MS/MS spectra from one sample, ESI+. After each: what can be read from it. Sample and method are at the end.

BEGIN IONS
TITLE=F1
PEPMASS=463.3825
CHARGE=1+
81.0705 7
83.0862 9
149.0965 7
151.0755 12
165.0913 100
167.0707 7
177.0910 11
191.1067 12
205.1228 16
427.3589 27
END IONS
Low-mass fragments fit 149.0965 C10H13O+, 83.0862 C6H11+, 81.0705 C6H9+. Formula: undetermined. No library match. Retention time: 8.7 min.

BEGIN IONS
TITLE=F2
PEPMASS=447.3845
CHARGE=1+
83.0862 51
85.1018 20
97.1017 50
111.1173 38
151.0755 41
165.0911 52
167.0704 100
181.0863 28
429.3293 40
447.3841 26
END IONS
Tentative formulas, best first: C29H51O3+ (94% of fragment height). If C29H51O3+: fragments: 181.0863 C10H13O3+, 167.0704 C9H11O3+, 165.0911 C10H13O2+, 151.0755 C9H11O2+, 111.1173 C8H15+, 97.1017 C7H13+, 85.1018 C6H13+, 83.0862 C6H11+. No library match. Retention time: 8.8 min.

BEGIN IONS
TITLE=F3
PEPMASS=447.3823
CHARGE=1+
83.0862 50 C6H11+
85.1018 22 C6H13+
97.1016 53 C7H13+
111.1172 40 C8H15+
151.0755 15 C9H11O2+
165.0912 100 C10H13O2+
181.0861 36 C10H13O3+
205.1226 14 C13H17O2+
429.3695 72
447.3837 64 precursor
END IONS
C29H51O3+; most likely C29H50O3 as [M+H]+. No structure assigned. Estimated probability 0.75. Retention time: 9.4 min.
Candidates for C29H50O3 [M+H]+, with the chance of each: Tocopherylquinone, CC1=C(C)C(=O)C(CCC(C)(O)CCCC(C)CCCC(C)CCCC(C)C)=C(C)C1=O (0.28); Cc1c(O)c(C)c2c(c1CO)OC(C)(CCCC(C)CCCC(C)CCCC(C)C)CC2 (0.13); CC1=C(C)C2(O)OC(C)(CCCC(C)CCCC(C)CCCC(C)C)CCC2=C(C)C1=O (0.08); Cc1c(C)c2c(c(C)c1OO)CCC(C)(CCCC(C)CCCC(C)CCCC(C)C)O2 (0.07); CC1=C(C)C2=C(CCC(C)(CCCC(C)CCCC(C)CCCC(C)C)O2)C(C)(O)C1=O (0.07); other (0.37)

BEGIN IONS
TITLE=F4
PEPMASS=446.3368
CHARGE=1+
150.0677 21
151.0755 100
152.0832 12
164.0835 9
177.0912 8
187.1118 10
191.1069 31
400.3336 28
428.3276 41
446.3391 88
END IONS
Mass differences fit H2O to 428.3276. Tentative formulas, best first: C26H44N3O3+ (90% of fragment height). Top candidate: [M+H]+ of C26H43N3O3. If C26H44N3O3+: assigned ions: 428.3276 C26H42N3O2+, 400.3336 C25H42N3O+, 191.1069 C12H15O2+, 187.1118 C13H15O+, 177.0912 C11H13O2+, 151.0755 C9H11O2+. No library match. Retention time: 8.6 min.

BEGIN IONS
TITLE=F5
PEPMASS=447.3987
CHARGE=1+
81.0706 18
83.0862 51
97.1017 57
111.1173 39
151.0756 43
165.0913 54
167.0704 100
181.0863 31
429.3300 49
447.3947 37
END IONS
Low-mass fragments fit 111.1173 C8H15+, 97.1017 C7H13+, 83.0862 C6H11+, 81.0706 C6H9+. Formula: undetermined. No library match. Retention time: 8.8 min.

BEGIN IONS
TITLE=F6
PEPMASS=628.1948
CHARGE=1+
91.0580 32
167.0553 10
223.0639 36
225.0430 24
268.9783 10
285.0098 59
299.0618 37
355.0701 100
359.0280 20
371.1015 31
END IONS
Likely siloxane background ion. Estimated probability 0.95. Retention time: 8.9 min.

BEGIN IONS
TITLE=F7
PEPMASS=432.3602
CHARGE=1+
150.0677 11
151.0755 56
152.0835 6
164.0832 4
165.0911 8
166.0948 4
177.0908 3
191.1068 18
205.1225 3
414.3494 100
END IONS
Mass differences fit H2O to 414.3494. Tentative formulas, best first: C26H46N3O2+ (89% of fragment height). Top candidate: [M+H]+ of C26H45N3O2. If C26H46N3O2+: assigned ions: 414.3494 C26H44N3O+, 191.1068 C12H15O2+, 165.0911 C10H13O2+, 151.0755 C9H11O2+. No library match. Retention time: 8.9 min.

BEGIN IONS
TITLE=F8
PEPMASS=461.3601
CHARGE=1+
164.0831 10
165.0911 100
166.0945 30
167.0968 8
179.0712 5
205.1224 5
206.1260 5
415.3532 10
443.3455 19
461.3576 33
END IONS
Tentative formulas, best first: C24H49N2O6+ (61% of fragment height). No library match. Retention time: 8.9 min.

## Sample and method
Organism or sample type: Mus musculus
Acquired on: Q Exactive
This injection: health: healthy; extract: methanol-water (4:1); material: feces; method: C18 reverse phase, positive ESI, Q Exactive
Dataset: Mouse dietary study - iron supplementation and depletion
